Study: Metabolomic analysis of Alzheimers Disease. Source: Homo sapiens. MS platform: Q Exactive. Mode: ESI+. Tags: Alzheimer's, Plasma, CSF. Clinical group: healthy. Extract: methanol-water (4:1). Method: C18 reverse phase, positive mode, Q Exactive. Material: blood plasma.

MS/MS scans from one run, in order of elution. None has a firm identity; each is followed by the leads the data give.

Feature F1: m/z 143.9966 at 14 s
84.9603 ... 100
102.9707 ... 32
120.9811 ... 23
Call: Likely inorganic or metal-containing ion.

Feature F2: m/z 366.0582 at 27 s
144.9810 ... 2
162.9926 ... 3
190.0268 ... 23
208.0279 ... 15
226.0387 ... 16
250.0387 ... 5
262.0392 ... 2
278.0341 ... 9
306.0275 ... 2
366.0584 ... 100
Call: Ion formula C14H17KNO8+; adduct and structure open. Another ion of the same compound would help confirm this.

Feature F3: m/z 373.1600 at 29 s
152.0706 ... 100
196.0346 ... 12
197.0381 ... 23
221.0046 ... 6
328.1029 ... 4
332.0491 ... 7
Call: C16H25N2O8+; most likely C16H21NO8 as [M+NH4]+. No structure assigned.
Ranked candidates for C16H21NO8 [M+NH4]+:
CCOC(=O)C1OC(Oc2ccc(NC(C)=O)cc2)C(O)C(O)C1O (in silico): 0.15
CC(=O)Nc1ccc(OC2OC(COC(C)=O)C(O)C(O)C2O)cc1: 0.07
none of these: 0.78
Peaks:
152.0706 C8H10NO2+
221.0046 C5H5N2O8+
328.1029 C14H18NO8+ (loss of C2H7N)

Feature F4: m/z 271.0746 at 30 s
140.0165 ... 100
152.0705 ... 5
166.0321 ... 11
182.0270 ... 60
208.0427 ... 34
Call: Likely 3-(Cystein-S-yl)paracetamol, CC(=O)Nc1ccc(O)c(SCC(N)C(=O)O)c1 (C11H14N2O4S, [M+H]+).
Ranked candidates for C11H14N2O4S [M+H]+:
3-(Cystein-S-yl)paracetamol, CC(=O)Nc1ccc(O)c(SCC(N)C(=O)O)c1: 0.74
CC(=O)Nc1ccc(O)cc1SCC(N)C(=O)O: 0.04
none of these: 0.22
Peaks:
140.0165 C6H6NOS+
152.0705 C8H10NO2+ (*c1cc(NC(C)=O)ccc1O)
166.0321 C8H8NOS+
182.0270 C8H8NO2S+ (*Sc1cc(NC(C)=O)ccc1O)
208.0427 C10H10NO2S+ (loss of CH5NO2)

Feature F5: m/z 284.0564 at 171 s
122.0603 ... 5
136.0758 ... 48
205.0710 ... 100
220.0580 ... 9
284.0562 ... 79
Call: Tentatively Cc1c(OCC(F)(F)F)ccnc1CS(C)(=O)=O (C10H12F3NO3S, [M+H]+).
Ranked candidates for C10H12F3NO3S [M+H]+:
Cc1c(OCC(F)(F)F)ccnc1CS(C)(=O)=O: 0.56
Cc1c(OCC(F)(F)F)ccnc1CS(=O)CO: 0.08
none of these: 0.36
Peaks:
122.0603 C7H8NO+
136.0758 C8H10NO+
205.0710 C9H10F3NO+•
220.0580 C9H9F3NO2+ (loss of CH4OS)
284.0562 precursor

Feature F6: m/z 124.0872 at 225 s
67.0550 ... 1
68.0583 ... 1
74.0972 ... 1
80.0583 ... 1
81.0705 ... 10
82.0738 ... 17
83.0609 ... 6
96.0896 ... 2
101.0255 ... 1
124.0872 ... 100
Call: Ion formula C6H10N3+; adduct and structure open.

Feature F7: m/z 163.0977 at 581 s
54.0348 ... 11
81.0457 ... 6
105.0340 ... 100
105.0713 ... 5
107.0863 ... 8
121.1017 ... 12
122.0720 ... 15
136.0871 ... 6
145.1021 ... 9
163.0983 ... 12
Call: Tentative composition C8H11N4+. Much of the strong signal is not assigned to this ion.

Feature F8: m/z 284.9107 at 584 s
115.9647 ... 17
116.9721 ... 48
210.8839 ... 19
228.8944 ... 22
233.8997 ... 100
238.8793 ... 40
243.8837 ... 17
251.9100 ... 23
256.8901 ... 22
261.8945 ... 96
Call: Likely inorganic or metal-containing ion.
